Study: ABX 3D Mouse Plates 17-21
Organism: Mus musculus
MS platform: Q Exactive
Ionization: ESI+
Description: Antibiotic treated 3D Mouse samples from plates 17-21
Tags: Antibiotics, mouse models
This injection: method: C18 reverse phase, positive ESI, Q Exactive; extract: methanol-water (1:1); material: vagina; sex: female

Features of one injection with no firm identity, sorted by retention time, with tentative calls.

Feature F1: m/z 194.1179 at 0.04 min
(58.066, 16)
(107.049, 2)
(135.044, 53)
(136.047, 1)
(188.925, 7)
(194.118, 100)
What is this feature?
Losses from the precursor: C3H9N to 135.044. Main product ions: 135.044 C8H7O2+, 58.066 C3H8N+. [M]+ of C11H16NO2; best candidate, uncertain: (4-carboxyphenyl)methyl-trimethylazanium, C[N+](C)(C)Cc1ccc(C(=O)O)cc1.
Candidates for C11H16NO2 [M]+, with the chance of each: (4-carboxyphenyl)methyl-trimethylazanium, C[N+](C)(C)Cc1ccc(C(=O)O)cc1 (0.57); (3-carboxyphenyl)methyl-trimethylazanium, C[N+](C)(C)Cc1cccc(C(=O)O)c1 (0.06); something else (0.37)

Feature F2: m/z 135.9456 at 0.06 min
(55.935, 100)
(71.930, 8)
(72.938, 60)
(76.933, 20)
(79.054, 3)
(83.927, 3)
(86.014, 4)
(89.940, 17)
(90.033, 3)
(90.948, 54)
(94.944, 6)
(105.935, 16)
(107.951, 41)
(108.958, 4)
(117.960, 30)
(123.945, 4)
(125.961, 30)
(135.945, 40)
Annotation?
Likely inorganic or metal-containing ion.

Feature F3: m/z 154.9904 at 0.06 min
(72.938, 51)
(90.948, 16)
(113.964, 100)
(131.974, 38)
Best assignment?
Likely inorganic or metal-containing ion.

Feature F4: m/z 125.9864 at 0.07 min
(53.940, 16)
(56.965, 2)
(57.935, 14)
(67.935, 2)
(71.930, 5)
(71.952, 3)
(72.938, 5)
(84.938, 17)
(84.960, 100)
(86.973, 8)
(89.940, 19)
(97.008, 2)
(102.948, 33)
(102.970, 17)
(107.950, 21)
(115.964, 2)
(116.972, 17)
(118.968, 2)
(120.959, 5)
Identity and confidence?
Likely inorganic or metal-containing ion.

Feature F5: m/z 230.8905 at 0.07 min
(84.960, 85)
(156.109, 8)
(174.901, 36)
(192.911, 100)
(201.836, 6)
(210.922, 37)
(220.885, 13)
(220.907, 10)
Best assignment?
Likely inorganic or metal-containing ion.

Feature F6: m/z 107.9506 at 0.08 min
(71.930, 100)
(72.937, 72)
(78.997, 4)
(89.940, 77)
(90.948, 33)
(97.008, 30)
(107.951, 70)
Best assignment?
Likely inorganic or metal-containing ion.

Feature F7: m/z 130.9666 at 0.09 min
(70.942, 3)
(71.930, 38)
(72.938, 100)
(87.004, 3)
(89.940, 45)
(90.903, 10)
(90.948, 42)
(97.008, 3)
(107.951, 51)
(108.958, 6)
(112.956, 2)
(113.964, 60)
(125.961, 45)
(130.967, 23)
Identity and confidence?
Likely inorganic or metal-containing ion.

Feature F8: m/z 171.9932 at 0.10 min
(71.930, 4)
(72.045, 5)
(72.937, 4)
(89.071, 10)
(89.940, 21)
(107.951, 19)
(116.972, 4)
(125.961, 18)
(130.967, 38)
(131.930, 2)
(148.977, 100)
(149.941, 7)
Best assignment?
Likely inorganic or metal-containing ion.

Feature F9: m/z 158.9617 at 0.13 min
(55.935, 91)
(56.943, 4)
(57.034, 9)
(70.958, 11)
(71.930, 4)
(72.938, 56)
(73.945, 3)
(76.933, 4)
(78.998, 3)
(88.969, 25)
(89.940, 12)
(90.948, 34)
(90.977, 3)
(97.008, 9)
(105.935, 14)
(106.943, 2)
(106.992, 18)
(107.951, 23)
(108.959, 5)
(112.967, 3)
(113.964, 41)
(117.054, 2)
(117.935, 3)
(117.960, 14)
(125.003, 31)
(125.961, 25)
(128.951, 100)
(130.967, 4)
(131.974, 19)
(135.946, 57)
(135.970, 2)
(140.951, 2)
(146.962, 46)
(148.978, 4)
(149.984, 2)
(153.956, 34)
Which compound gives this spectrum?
Likely inorganic or metal-containing ion.

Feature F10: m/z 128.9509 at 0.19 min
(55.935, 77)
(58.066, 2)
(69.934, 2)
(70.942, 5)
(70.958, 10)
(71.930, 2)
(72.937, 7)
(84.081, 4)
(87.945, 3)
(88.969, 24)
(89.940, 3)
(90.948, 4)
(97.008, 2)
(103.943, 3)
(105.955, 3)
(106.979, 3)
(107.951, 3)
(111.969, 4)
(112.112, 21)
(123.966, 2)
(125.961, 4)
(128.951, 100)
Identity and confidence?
Likely inorganic or metal-containing ion.

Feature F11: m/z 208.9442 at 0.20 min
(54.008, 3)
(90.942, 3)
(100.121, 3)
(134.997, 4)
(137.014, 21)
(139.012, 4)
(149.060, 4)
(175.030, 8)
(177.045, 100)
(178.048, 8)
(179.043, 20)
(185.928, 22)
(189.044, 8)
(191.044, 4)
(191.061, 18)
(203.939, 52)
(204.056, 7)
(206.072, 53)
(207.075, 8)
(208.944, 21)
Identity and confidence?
Likely inorganic or metal-containing ion. This scan alone may not settle the call.

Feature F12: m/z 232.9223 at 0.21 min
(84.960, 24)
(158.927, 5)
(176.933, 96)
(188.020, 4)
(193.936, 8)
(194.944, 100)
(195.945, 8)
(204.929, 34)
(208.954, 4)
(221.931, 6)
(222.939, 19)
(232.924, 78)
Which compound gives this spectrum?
Likely inorganic or metal-containing ion.

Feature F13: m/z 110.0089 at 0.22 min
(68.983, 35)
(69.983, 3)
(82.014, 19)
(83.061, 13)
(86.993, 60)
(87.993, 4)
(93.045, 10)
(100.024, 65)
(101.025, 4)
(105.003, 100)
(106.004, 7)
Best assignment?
Likely magnesium adduct ion: MgC3H4NO2+.

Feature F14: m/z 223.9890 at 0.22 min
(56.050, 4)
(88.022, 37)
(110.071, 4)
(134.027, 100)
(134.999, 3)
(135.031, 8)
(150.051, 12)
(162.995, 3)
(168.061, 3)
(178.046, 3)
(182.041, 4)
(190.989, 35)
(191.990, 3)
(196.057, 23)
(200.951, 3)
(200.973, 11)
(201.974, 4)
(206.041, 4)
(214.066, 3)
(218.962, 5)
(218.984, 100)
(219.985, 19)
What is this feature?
Likely inorganic or metal-containing ion. This scan alone may not settle the call.

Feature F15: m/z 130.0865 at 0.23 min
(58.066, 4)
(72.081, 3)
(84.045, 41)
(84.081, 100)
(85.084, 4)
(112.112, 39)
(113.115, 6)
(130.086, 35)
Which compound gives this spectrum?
Losses from the precursor: CH2O2 to 84.081, C2H6O to 84.045. [M+H]+ of C6H11NO2; best candidate, uncertain: Pipecolic acid, O=C(O)C1CCCCN1. Class: Carboxylic acids and derivatives.
Candidates for C6H11NO2 [M+H]+, with the chance of each: Pipecolic acid, O=C(O)C1CCCCN1 (0.67); something else (0.33)

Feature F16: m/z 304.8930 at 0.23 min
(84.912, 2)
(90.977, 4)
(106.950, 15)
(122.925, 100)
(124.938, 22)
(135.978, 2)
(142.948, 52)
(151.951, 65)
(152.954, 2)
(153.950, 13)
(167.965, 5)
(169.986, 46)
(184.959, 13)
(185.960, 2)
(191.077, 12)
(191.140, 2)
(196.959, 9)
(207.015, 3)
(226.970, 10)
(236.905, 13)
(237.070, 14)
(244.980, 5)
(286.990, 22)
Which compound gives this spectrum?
Likely inorganic or metal-containing ion.
